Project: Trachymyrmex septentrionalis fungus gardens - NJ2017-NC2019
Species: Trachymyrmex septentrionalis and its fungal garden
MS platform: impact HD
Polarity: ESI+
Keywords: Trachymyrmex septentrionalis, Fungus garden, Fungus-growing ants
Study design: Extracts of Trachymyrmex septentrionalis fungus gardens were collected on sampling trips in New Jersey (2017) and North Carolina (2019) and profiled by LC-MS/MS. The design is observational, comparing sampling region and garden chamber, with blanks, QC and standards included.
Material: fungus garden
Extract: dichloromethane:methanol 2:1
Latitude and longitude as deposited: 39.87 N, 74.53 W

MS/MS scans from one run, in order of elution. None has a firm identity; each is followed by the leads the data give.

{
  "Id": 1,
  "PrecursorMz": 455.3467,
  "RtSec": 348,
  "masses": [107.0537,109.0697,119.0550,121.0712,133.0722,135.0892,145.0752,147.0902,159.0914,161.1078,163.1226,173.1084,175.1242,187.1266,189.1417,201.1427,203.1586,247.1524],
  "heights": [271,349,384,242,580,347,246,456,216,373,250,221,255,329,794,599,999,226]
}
By mass alone: 163.1226 C10H15N2+, 161.1078 C10H13N2+, 159.0914 C10H11N2+. Possible markers: 159.0914 (tryptophan immonium).

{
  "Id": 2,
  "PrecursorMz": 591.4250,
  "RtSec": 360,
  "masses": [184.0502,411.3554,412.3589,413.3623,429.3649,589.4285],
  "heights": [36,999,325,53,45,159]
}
Tentative composition C35H59O7+. This scan alone may not settle the call. Some main peaks are unassigned, so the spectrum may be mixed.

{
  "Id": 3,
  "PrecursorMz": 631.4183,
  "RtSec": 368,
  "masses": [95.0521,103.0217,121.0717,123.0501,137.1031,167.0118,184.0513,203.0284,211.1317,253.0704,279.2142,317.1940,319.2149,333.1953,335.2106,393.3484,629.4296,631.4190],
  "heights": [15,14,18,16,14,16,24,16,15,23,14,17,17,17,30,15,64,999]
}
Tentative composition C35H60NaO8+. This scan alone may not settle the call.

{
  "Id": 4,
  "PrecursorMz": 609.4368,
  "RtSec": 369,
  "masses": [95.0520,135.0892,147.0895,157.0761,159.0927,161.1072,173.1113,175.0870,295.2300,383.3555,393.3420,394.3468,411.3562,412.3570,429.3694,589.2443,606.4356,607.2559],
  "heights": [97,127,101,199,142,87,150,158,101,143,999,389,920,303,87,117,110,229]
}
Tentative composition C35H61O8+. Another ion of the same compound would help confirm this. Some main peaks are unassigned, so the spectrum may be mixed.

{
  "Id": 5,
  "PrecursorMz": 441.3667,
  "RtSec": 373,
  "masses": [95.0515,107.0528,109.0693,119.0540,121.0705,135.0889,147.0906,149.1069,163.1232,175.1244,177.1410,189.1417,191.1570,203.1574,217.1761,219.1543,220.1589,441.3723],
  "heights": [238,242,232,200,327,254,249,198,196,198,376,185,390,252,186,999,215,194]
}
By mass alone: 163.1232 C10H15N2+, 149.1069 C9H13N2+.

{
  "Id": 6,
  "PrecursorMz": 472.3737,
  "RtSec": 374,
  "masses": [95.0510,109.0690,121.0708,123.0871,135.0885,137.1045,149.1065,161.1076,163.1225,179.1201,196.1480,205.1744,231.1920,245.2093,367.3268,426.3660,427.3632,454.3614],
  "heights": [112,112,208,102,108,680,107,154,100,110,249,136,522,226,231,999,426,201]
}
Losses from the precursor: H2O to 454.3614. By mass alone: 163.1225 C10H15N2+, 161.1076 C10H13N2+.

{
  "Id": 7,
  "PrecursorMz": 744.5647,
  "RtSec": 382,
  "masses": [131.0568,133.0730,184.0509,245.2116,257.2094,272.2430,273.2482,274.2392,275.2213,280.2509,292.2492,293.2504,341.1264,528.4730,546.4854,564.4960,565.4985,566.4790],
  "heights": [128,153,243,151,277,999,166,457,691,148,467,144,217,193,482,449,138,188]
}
Tentative composition C41H78NO10+.

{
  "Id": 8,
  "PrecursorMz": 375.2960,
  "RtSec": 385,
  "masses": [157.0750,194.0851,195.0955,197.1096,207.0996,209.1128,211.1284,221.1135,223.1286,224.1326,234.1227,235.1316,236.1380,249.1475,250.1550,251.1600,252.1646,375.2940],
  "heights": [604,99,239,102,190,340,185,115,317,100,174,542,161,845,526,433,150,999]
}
Not annotated.

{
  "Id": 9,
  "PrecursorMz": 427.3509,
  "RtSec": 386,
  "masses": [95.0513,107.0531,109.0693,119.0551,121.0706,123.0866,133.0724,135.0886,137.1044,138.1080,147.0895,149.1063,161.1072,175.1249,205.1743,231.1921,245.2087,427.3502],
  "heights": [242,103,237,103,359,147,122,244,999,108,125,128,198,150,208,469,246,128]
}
By mass alone: 161.1072 C10H13N2+.

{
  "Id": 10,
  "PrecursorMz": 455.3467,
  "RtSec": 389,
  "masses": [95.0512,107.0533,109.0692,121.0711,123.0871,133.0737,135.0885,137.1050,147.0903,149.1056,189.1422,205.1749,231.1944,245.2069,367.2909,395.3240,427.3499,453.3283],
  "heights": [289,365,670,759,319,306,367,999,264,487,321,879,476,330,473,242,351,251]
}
Losses from the precursor: CO to 427.3499, C2H4O2 to 395.3240.

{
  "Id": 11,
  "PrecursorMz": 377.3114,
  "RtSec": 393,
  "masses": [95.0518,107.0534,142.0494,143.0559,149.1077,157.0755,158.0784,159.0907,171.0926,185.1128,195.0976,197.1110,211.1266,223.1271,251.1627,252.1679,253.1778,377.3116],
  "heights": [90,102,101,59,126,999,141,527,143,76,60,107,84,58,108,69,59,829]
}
By mass alone: 149.1077 C9H13N2+, 142.0494 C6H8NO3+.

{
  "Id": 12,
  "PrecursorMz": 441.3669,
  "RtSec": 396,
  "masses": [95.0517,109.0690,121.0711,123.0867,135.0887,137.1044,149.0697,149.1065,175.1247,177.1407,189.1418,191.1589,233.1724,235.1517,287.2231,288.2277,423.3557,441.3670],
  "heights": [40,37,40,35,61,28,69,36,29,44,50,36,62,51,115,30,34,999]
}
Losses from the precursor: H2O to 423.3557.

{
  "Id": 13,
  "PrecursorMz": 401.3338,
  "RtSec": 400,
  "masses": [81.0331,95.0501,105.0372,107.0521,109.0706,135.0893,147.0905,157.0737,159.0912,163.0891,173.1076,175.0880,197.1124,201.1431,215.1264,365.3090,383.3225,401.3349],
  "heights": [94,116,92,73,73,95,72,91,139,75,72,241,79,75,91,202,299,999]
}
Losses from the precursor: H2O to 383.3225. By mass alone: 173.1076 C11H13N2+, 159.0912 C10H11N2+, 81.0331 C5H5O+. Possible markers: 159.0912 (tryptophan immonium).

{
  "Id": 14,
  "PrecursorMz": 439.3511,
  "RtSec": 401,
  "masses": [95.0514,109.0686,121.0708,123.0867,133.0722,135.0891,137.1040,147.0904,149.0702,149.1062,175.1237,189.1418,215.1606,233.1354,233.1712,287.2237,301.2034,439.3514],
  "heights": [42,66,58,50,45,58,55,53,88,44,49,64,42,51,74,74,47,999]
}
No confident match or formula.

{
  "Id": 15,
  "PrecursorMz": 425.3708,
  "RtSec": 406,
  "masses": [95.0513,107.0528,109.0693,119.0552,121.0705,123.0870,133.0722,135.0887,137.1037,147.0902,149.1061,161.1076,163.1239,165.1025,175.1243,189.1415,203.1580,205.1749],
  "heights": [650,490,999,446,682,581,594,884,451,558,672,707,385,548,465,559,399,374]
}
By mass alone: 165.1025 C9H13N2O+, 161.1076 C10H13N2+.

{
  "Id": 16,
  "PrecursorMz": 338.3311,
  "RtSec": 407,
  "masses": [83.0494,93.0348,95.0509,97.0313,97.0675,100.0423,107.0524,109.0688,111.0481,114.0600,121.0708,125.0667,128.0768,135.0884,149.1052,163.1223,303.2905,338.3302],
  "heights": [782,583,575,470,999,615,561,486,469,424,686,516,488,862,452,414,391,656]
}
By mass alone: 83.0494 C5H7O+.

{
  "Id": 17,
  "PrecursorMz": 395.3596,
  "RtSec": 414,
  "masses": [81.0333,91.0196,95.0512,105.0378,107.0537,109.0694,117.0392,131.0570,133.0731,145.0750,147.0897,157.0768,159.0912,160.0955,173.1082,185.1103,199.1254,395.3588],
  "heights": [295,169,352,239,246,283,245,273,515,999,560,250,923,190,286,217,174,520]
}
By mass alone: 159.0912 C10H11N2+, 81.0333 C5H5O+. Possible markers: 159.0912 (tryptophan immonium).

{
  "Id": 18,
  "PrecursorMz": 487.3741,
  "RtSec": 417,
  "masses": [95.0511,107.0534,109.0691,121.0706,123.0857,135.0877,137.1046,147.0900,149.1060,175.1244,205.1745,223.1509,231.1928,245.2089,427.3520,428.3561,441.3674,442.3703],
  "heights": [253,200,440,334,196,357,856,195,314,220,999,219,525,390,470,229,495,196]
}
Losses from the precursor: CH2O2 to 441.3674, C2H4O2 to 427.3520.

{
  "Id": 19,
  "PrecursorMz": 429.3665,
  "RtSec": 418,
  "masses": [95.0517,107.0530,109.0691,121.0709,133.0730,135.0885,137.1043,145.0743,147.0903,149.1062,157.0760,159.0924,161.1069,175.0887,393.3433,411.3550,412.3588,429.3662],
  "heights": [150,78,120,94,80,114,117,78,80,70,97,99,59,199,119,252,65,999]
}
Losses from the precursor: H2O to 411.3550. By mass alone: 161.1069 C10H13N2+, 157.0760 C10H9N2+.

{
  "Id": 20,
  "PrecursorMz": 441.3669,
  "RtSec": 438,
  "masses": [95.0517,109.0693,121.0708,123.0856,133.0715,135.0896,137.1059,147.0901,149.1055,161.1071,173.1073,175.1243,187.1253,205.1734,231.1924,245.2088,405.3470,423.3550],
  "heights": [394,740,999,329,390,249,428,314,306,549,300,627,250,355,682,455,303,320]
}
Losses from the precursor: H2O to 423.3550. By mass alone: 173.1073 C11H13N2+, 161.1071 C10H13N2+.

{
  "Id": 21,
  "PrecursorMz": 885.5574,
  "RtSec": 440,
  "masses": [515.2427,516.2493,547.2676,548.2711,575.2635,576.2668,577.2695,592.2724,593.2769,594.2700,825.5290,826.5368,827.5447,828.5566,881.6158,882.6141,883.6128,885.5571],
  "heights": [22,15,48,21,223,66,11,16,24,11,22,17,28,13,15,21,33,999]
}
Tentative composition C55H73N4O6+. The call may need more than this one scan.
Ranked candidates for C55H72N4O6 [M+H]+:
- Pheophytin-b, C=Cc1c(C)c2cc3nc(c4c5[nH]c(cc6nc(cc1[nH]2)C(C=O)=C6CC)c(C)c5C(=O)C4C(=O)OC)C(CCC(=O)OCC=C(C)CCCC(C)CCCC(C)CCCC(C)C)C3C 8%
- C=CC1=C(C)C2=NC1=CC1=NC(=CC3=NC4=C(C5=NC(=C2)C(C)C5CCC(=O)OCC=C(C)CCCC(C)CCCC(C)CCCC(C)C)C(O)(C(=O)OC)C(=O)C4=C3C)C(CC)=C1C 4%
- CCC1=C(C)c2cc3[nH]c(cc4nc(c5c6[nH]c(cc1n2)c(C)c6C(O)=C5C(=O)OC)C(CCC(=O)OCC=C(C)CCCC(C)CCCC(C)CCCC(C)C)=C4C)c(C)c3C(C)=O 3%
- something else 85%
Fragment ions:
- 516.2493 C30H34N3O5+
- 547.2676 C31H37N3O6+•
- 575.2635 C35H35N4O4+
- 593.2769 C35H37N4O5+
- 825.5290 C53H69N4O4+ loss of C2H4O2
- 827.5447 C53H71N4O4+ loss of C2H2O2
- 885.5571 C55H73N4O6+ (precursor)

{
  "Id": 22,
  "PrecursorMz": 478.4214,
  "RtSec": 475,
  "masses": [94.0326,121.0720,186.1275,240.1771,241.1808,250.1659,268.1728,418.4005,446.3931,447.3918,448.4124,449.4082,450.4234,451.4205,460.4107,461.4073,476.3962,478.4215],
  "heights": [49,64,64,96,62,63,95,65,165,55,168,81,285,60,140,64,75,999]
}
Losses from the precursor: H2O to 460.4107, C2H4O2 to 418.4005.

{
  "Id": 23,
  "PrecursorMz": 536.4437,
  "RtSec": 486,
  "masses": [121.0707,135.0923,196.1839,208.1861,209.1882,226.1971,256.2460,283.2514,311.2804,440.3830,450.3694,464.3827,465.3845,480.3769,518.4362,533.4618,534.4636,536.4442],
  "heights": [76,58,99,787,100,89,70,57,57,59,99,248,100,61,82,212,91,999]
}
Tentative composition C31H58N3O4+. The call may need more than this one scan.

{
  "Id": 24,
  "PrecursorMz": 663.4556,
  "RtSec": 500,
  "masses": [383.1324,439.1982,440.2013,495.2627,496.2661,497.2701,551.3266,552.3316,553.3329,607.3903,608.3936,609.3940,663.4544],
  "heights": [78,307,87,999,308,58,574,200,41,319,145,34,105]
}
The ion is C42H64O4P+. This scan alone may not settle the call.

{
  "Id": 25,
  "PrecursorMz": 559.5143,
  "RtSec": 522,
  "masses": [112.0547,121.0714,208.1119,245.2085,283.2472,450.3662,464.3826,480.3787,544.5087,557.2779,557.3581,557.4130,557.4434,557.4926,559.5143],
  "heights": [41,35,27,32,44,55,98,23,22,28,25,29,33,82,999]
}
Reads as inorganic or metal-containing ion. This scan alone may not settle the call.

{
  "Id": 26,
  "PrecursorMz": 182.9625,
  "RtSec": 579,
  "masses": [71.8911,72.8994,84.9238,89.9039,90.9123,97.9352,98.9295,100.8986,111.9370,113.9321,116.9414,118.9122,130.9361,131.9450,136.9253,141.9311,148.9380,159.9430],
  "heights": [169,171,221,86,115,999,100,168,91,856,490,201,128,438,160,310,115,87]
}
Reads as inorganic or metal-containing ion.
